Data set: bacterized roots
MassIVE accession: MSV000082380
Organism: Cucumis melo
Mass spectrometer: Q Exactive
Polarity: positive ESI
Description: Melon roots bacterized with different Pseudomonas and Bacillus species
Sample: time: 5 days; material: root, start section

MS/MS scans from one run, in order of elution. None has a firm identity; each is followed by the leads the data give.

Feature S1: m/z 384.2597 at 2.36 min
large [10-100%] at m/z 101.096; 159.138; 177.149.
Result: Best ion formula, uncertain: C17H38NO8+.
Peaks: m/z 177.149 C9H21O3+; m/z 159.138 C9H19O2+; m/z 101.096 C6H13O+

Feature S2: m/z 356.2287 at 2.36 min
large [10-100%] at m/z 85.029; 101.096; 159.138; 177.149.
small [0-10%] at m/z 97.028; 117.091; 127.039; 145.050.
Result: Likely formula C15H30O8 ([M+NH4]+, ion C15H34NO8+).
Peaks: m/z 177.149 C9H21O3+ loss of C6H13NO5; m/z 159.138 C9H19O2+ loss of C6H15NO6; m/z 117.091 C6H13O2+; m/z 101.096 C6H13O+; m/z 85.029 C4H5O2+

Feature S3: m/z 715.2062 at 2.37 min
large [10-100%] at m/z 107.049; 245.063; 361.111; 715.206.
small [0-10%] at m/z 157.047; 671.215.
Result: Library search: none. Candidate ion formulas, none certain: C29H40NaO19+ (100% of fragment height). The first would be C29H40O19 as [M+Na]+. Assuming C29H40NaO19+: main product ions: 671.215 C28H40NaO17+, 361.111 C13H22NaO10+, 245.063 C8H14NaO7+, 107.049 C7H7O+.

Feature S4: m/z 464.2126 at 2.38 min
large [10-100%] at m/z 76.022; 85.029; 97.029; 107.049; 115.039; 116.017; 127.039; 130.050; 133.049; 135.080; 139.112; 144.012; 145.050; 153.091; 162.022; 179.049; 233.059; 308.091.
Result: Likely formula C20H30O11 ([M+NH4]+, ion C20H34NO11+). A better scan would help confirm this.
Peaks: m/z 233.059 C16H9O2+; m/z 179.049 C13H7O+; m/z 153.091 C9H13O2+; m/z 145.050 C6H9O4+; m/z 139.112 C9H15O+; m/z 135.080 C9H11O+; m/z 133.049 C5H9O4+; m/z 127.039 C6H7O3+; m/z 115.039 C5H7O3+; m/z 107.049 C7H7O+; m/z 97.029 C5H5O2+; m/z 85.029 C4H5O2+

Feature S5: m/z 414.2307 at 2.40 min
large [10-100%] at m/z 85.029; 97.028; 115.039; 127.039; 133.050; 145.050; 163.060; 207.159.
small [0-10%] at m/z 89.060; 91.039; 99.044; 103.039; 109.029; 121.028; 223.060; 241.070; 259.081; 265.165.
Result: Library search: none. Candidate ion formulas, none certain: C21H36NO5S+ (90% of fragment height). The first would be C21H35NO5S as [M+H]+. Assuming C21H36NO5S+: fragment formulas: 223.060 C11H11O5+, 207.159 C10H23O4+, 163.060 C6H11O5+, 145.050 C6H9O4+, 133.050 C5H9O4+, 127.039 C6H7O3+, 121.028 C7H5O2+, 115.039 C5H7O3+, 109.029 C6H5O2+, 99.044 C5H7O2+, 97.028 C5H5O2+, 91.039 C3H7O3+, 85.029 C4H5O2+.

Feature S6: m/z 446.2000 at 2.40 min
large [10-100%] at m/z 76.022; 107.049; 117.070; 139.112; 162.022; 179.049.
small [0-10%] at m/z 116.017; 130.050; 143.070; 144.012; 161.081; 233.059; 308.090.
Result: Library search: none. Candidate ion formulas, none certain: C24H32NO5S+ (95% of fragment height). Assuming C24H32NO5S+: peaks explained: 233.059 C16H9O2+, 179.049 C13H7O+, 162.022 C5H8NO3S+, 161.081 C7H13O4+, 144.012 C5H6NO2S+, 143.070 C7H11O3+, 139.112 C9H15O+, 130.050 C5H8NO3+, 117.070 C9H9+, 116.017 C4H6NOS+, 107.049 C7H7O+, 76.022 C2H6NS+.

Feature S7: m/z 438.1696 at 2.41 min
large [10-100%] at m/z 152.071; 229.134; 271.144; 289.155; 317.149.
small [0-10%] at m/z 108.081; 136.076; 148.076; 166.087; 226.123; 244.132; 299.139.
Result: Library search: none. Candidate ion formulas, none certain: C20H28N3O6S+ (100% of fragment height). By mass alone: 136.076 C8H10NO+, 108.081 C7H10N+.

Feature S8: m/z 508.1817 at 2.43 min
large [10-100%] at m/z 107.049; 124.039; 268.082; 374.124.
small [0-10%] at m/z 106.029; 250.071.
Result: Likely formula C24H29NO11 ([M+H]+, ion C24H30NO11+). Likely class: Organooxygen compounds.
Peaks: m/z 374.124 C19H20NO7+ loss of C5H10O4; m/z 268.082 C12H14NO6+; m/z 250.071 C12H12NO5+; m/z 124.039 C6H6NO2+; m/z 107.049 C7H7O+; m/z 106.029 C6H4NO+

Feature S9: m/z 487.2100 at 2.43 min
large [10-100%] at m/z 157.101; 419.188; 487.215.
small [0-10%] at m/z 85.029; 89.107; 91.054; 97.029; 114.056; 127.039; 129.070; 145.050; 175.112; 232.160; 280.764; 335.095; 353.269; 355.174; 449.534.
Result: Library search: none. Formula: undetermined. By mass alone: 157.101 C12H13+, 129.070 C10H9+, 97.029 C5H5O2+, 91.054 C7H7+, 85.029 C4H5O2+. Often a marker: 91.054 (benzyl or tropylium); isomers are possible.

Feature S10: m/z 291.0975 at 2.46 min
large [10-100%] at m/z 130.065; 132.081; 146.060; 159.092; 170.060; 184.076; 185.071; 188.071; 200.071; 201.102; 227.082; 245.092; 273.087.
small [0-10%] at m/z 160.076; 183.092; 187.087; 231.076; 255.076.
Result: Tentatively Malonyltryptophan, O=C(O)CC(=O)NC(Cc1c[nH]c2ccccc12)C(=O)O (C14H14N2O5, [M+H]+). Likely class: Carboxylic acids and derivatives.
Chance of each structure for C14H14N2O5 [M+H]+: 0.68 Malonyltryptophan, O=C(O)CC(=O)NC(Cc1c[nH]c2ccccc12)C(=O)O; 0.32 not listed
Peaks: m/z 273.087 C14H13N2O4+ loss of H2O; m/z 255.076 C14H11N2O3+ loss of 2 H2O; m/z 245.092 C13H13N2O3+ loss of CH2O2; m/z 227.082 C13H11N2O2+ loss of CH2O2 + H2O; m/z 201.102 C12H13N2O+ loss of C2H2O4; m/z 200.071 C12H10NO2+ loss of C2H5NO3; m/z 188.071 C11H10NO2+ loss of C3H5NO3; m/z 187.087 C11H11N2O+ loss of C3H4O4; m/z 185.071 C11H9N2O+ loss of C3H6O4; m/z 184.076 C12H10NO+ loss of C2H5NO4; m/z 183.092 C12H11N2+ loss of C2H4O5; m/z 170.060 C11H8NO+ loss of C3H7NO4; m/z 160.076 C10H10NO+ loss of C4H5NO4; m/z 159.092 C10H11N2+ loss of C4H4O5; m/z 146.060 C9H8NO+ loss of C5H7NO4; m/z 132.081 C9H10N+ loss of C5H5NO5; m/z 130.065 C9H8N+ loss of C5H7NO5

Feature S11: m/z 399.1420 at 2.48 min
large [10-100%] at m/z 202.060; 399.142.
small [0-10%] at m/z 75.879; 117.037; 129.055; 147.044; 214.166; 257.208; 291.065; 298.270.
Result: Best ion formula, uncertain: C20H24NaO7+.
Chance of each structure for C20H24O7 [M+Na]+: 0.10 COc1cc(C(O)C(CO)Oc2ccc(C=CCO)cc2OC)ccc1O; 0.10 COc1cc(C(O)C(CO)Oc2ccc(CC=CO)cc2OC)ccc1O; 0.03 CC=Cc1cc(O)c(OC(C)C(O)c2cc(O)c(O)c(OC)c2)c(OC)c1 (in silico); 0.77 not listed
Peaks: m/z 399.142 C20H24NaO7+ precursor; m/z 202.060 C10H11NaO3+•; m/z 147.044 C9H7O2+; m/z 129.055 C6H9O3+

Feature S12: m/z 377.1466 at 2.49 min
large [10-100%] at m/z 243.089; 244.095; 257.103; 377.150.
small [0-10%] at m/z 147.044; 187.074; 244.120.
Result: Likely Riboflavin, Cc1cc2nc3c(=O)[nH]c(=O)nc-3n(CC(O)C(O)C(O)CO)c2cc1C (C17H20N4O6, [M+H]+). Likely class: Pteridines and derivatives. A better scan would help confirm this.
Chance of each structure for C17H20N4O6 [M+H]+: 0.72 Riboflavin, Cc1cc2nc3c(=O)[nH]c(=O)nc-3n(CC(O)C(O)C(O)CO)c2cc1C; 0.28 not listed
Peaks: m/z 377.150 C17H21N4O6+ precursor; m/z 243.089 C12H11N4O2+ loss of C5H10O4; m/z 147.044 C9H7O2+

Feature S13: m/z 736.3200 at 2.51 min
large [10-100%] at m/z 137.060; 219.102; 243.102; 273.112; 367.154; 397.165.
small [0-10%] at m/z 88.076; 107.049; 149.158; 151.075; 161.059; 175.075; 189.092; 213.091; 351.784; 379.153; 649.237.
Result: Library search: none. Candidate ion formulas, none certain: C36H50NO15+ (93% of fragment height). By mass alone: 88.076 C4H10NO+.

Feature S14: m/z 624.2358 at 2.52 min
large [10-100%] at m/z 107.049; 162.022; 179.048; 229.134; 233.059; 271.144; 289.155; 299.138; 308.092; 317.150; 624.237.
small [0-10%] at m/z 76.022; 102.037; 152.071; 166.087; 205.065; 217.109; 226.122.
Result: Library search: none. Candidate ion formulas, none certain: C35H34N3O8+ (94% of fragment height); C30H39N3NaO8S+ (100% of fragment height). By mass alone: 152.071 C8H10NO2+.

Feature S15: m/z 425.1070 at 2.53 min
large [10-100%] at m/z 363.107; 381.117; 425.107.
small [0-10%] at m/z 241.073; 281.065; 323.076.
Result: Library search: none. Candidate ion formulas, none certain: C13H22N4O10P+ (100% of fragment height). The first would be C13H21N4O10P as [M+H]+. Assuming C13H22N4O10P+: main product ions: 381.117 C12H22N4O8P+, 363.107 C12H20N4O7P+. Losses from the precursor: CO2 to 381.117.

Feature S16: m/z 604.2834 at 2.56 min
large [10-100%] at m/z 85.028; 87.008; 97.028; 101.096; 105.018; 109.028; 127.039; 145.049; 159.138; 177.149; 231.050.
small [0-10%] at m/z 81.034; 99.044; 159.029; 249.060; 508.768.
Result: Best ion formula, uncertain: C24H46NO16+.
Peaks: m/z 231.050 C9H11O7+; m/z 177.149 C9H21O3+; m/z 159.138 C9H19O2+; m/z 159.029 C6H7O5+; m/z 145.049 C6H9O4+; m/z 127.039 C6H7O3+; m/z 109.028 C6H5O2+; m/z 105.018 C3H5O4+; m/z 101.096 C6H13O+; m/z 99.044 C5H7O2+; m/z 97.028 C5H5O2+; m/z 87.008 C3H3O3+; m/z 85.028 C4H5O2+; m/z 81.034 C5H5O+

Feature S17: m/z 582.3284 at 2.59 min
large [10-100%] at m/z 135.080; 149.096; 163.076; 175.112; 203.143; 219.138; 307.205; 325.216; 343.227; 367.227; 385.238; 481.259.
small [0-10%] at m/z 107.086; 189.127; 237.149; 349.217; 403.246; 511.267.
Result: Likely formula C30H44O10 ([M+NH4]+, ion C30H48NO10+).
Chance of each structure for C30H44O10 [M+NH4]+: 0.22 CC(=O)C1C(O)CC2(C)C3CC=C4C(CC(OC5OC(CO)C(O)C(O)C5O)C(=O)C4(C)C)C3(C)C(=O)CC12C; 0.78 not listed
Peaks: m/z 511.267 C30H39O7+ loss of H9NO3; m/z 481.259 C29H37O6+ loss of CH11NO4; m/z 403.246 C24H35O5+ loss of C6H13NO5; m/z 385.238 C24H33O4+ loss of C6H15NO6; m/z 343.227 C22H31O3+; m/z 325.216 C22H29O2+; m/z 307.205 C22H27O+; m/z 237.149 C14H21O3+; m/z 219.138 C14H19O2+; m/z 203.143 C14H19O+; m/z 189.127 C13H17O+; m/z 175.112 C12H15O+; m/z 163.076 C10H11O2+; m/z 149.096 C10H13O+; m/z 135.080 C9H11O+; m/z 107.086 C8H11+

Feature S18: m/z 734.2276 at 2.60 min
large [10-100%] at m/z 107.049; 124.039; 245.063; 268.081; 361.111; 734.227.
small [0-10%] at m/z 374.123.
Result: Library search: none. Candidate ion formulas, none certain: C32H41NNaO17+ (100% of fragment height). The first would be C32H41NO17 as [M+Na]+. Assuming C32H41NNaO17+: assigned ions: 361.111 C13H22NaO10+, 268.081 C12H14NO6+, 245.063 C8H14NaO7+, 124.039 C6H6NO2+, 107.049 C7H7O+.

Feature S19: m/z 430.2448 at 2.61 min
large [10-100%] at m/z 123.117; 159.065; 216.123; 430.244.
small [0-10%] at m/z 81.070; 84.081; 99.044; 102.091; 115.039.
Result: Likely COC(=O)CCC(=O)OCCN1C(C)(C)CC(OC(=O)CCC(=O)OC)CC1(C)C (C21H35NO8, [M+H]+). Likely class: Carboxylic acids and derivatives.
Chance of each structure for C21H35NO8 [M+H]+: 0.78 COC(=O)CCC(=O)OCCN1C(C)(C)CC(OC(=O)CCC(=O)OC)CC1(C)C; 0.22 not listed
Peaks: m/z 430.244 C21H36NO8+ precursor; m/z 216.123 C10H18NO4+; m/z 159.065 C7H11O4+; m/z 123.117 C9H15+; m/z 115.039 C5H7O3+; m/z 102.091 C5H12NO+; m/z 99.044 C5H7O2+; m/z 84.081 C5H10N+ tetrahydropyridinium (piperidine type); m/z 81.070 C6H9+

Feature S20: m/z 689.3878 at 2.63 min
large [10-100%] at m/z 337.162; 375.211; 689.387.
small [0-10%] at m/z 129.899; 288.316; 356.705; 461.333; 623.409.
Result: Best ion formula, uncertain: C36H58NaO11+.
Chance of each structure for C36H58O11 [M+Na]+: 0.11 CC(C)(O)C=CC(O)C(C)(O)C1C(O)CC2(C)C3CC=C4C(CCC(OC5OC(CO)C(O)C(O)C5O)C4(C)C)C3(C)C(=O)CC12C; 0.89 not listed
Peaks: m/z 689.387 C36H58NaO11+ precursor; m/z 375.211 C29H27+; m/z 337.162 C16H26NaO6+

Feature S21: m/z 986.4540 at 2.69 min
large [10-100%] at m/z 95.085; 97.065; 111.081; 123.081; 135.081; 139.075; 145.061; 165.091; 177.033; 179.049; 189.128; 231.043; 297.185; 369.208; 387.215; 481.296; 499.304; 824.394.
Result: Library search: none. Formula: undetermined. By mass alone: 145.061 C5H9N2O3+, 135.081 C9H11O+, 123.081 C8H11O+, 111.081 C7H11O+, 97.065 C6H9O+, 95.085 C7H11+.

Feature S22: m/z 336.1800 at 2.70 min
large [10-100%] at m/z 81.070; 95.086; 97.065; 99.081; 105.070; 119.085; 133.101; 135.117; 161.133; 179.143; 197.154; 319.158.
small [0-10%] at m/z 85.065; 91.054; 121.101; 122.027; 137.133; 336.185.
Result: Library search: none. Candidate ion formulas, none certain: C18H26NO5+ (85% of fragment height). Assuming C18H26NO5+: main product ions: 197.154 C12H21O2+, 179.143 C12H19O+, 161.133 C12H17+, 137.133 C10H17+, 135.117 C10H15+, 133.101 C10H13+, 121.101 C9H13+, 119.085 C9H11+, 105.070 C8H9+, 99.081 C6H11O+, 97.065 C6H9O+, 95.086 C7H11+, 91.054 C7H7+, 85.065 C5H9O+, 81.070 C6H9+. Losses from the precursor: C8H13NO5 to 133.101.

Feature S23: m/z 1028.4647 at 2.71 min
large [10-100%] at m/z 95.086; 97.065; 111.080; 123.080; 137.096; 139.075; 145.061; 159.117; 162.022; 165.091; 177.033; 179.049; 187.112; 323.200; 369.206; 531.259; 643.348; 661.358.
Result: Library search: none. Formula: undetermined. By mass alone: 159.117 C12H15+, 145.061 C5H9N2O3+, 97.065 C6H9O+, 95.086 C7H11+.

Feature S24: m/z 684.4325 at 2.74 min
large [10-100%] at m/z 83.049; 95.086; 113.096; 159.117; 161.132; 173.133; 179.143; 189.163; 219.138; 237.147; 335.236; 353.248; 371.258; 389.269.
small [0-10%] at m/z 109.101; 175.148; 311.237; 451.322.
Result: Likely formula C36H58O11 ([M+NH4]+, ion C36H62NO11+).
Peaks: m/z 389.269 C24H37O4+; m/z 371.258 C24H35O3+; m/z 353.248 C24H33O2+; m/z 335.236 C24H31O+; m/z 311.237 C22H31O+; m/z 219.138 C14H19O2+; m/z 189.163 C14H21+; m/z 179.143 C12H19O+; m/z 175.148 C13H19+; m/z 173.133 C13H17+; m/z 161.132 C12H17+; m/z 159.117 C12H15+; m/z 113.096 C7H13O+; m/z 109.101 C8H13+; m/z 95.086 C7H11+; m/z 83.049 C5H7O+

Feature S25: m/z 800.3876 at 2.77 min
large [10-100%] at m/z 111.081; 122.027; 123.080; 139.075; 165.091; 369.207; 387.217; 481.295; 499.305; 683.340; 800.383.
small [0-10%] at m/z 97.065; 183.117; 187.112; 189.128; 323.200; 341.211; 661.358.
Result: Likely formula C39H61NO14S ([M+H]+, ion C39H62NO14S+). Likely class: Steroids and steroid derivatives.
Chance of each structure for C39H61NO14S [M+H]+: 0.14 CC1(C)C(=O)C(OC2OC(CO)C(O)C(O)C2O)CC2C1=CCC1C2(C)C(=O)CC2(C)C(C(C)(O)C(=O)CC(SCC(N)C(=O)O)C(C)(C)O)C(O)CC12C (in silico); 0.86 not listed
Peaks: m/z 800.383 C39H62NO14S+ precursor; m/z 683.340 C38H51O11+ loss of CH11NO3S; m/z 661.358 C36H53O11+ loss of C3H9NO3S; m/z 499.305 C30H43O6+; m/z 481.295 C30H41O5+; m/z 387.217 C23H31O5+; m/z 369.207 C23H29O4+; m/z 341.211 C22H29O3+; m/z 323.200 C22H27O2+; m/z 189.128 C13H17O+; m/z 187.112 C13H15O+; m/z 183.117 C14H15+; m/z 165.091 C10H13O2+; m/z 139.075 C8H11O2+; m/z 123.080 C8H11O+; m/z 122.027 C3H8NO2S+; m/z 111.081 C7H11O+; m/z 97.065 C6H9O+
